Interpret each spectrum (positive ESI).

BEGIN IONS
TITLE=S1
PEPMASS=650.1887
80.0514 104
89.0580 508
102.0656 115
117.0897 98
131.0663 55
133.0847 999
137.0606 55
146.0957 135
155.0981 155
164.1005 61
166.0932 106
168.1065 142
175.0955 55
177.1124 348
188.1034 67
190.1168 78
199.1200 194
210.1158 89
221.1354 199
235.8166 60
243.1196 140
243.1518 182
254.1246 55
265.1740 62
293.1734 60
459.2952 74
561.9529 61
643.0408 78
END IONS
Low-mass fragments fit 146.0957 C10H12N+, 102.0656 C3H8N3O+. Eluted at 4.3 min.

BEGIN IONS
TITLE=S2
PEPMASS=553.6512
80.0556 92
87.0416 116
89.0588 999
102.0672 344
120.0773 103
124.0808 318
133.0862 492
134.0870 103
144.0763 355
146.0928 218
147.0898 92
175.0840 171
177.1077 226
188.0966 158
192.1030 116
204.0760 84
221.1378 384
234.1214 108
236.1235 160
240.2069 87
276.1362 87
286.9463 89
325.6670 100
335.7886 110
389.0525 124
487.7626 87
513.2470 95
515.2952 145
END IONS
Low-mass fragments fit 133.0862 C6H13O3+, 89.0588 C4H9O2+. Often a marker: 133.0862 (polyethylene glycol unit), 89.0588 (polyethylene glycol unit); isomers are possible. Eluted at 4.3 min.

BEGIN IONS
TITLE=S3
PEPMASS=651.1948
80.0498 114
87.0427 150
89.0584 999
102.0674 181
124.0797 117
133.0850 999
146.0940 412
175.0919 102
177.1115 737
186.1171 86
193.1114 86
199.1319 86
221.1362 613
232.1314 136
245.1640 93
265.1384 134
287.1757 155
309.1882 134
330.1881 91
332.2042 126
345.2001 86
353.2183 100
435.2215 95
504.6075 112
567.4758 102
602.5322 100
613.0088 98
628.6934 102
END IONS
Low-mass fragments fit 80.0498 C5H6N+. Eluted at 4.3 min.

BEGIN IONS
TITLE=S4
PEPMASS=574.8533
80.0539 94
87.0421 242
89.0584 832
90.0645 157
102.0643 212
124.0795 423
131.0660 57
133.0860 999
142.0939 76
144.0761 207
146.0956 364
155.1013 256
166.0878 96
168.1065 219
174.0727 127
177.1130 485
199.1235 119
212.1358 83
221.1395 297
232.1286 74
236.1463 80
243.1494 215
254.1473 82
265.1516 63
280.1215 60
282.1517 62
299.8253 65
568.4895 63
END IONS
Low-mass fragments fit 146.0956 C10H12N+, 144.0761 C5H10N3O2+, 133.0860 C6H13O3+. Often a marker: 133.0860 (polyethylene glycol unit); isomers are possible. Eluted at 4.3 min.

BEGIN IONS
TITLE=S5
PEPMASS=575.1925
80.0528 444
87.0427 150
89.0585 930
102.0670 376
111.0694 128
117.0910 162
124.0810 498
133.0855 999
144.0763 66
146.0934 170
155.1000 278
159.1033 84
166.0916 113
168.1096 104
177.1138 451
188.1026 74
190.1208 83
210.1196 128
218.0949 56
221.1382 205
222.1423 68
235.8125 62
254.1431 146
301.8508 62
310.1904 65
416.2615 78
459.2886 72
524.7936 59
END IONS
Low-mass fragments fit 117.0910 C6H13O2+, 89.0585 C4H9O2+. Often a marker: 89.0585 (polyethylene glycol unit); isomers are possible. Eluted at 4.4 min.

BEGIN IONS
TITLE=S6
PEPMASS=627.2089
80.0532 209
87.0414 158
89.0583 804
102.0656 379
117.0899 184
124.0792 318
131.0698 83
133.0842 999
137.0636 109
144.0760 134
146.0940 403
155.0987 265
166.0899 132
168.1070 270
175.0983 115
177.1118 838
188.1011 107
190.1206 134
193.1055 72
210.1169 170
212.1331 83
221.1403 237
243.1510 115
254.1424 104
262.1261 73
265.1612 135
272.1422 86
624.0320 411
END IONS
Low-mass fragments fit 144.0760 C5H10N3O2+, 102.0656 C3H8N3O+. Eluted at 4.4 min.

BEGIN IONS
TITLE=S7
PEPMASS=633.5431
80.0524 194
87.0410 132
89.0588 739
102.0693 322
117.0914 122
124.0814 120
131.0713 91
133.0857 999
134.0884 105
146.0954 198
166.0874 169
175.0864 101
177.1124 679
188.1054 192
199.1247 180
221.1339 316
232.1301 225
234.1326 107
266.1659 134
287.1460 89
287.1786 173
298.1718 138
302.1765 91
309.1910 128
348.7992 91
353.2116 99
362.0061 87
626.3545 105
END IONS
Low-mass fragments fit 146.0954 C10H12N+, 117.0914 C6H13O2+, 89.0588 C4H9O2+. Often a marker: 89.0588 (polyethylene glycol unit); isomers are possible. Eluted at 4.4 min.

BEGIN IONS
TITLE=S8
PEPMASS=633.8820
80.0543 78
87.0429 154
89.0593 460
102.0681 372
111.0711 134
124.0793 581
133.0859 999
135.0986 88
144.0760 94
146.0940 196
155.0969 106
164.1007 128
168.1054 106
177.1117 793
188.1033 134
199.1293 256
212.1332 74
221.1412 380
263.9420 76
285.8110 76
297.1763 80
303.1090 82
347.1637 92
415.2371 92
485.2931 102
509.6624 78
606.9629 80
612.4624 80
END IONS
Low-mass fragments fit 144.0760 C5H10N3O2+, 133.0859 C6H13O3+, 89.0593 C4H9O2+, 87.0429 C4H7O2+. Often a marker: 133.0859 (polyethylene glycol unit), 89.0593 (polyethylene glycol unit); isomers are possible. Eluted at 4.4 min.

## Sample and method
Instrument: maXis
Study design: Untargeted LC-MS/MS metabolomics of fecal swab samples from a large citizen-science human gut cohort.
This injection: run type: blank
Study: AmericanGut3K dataset
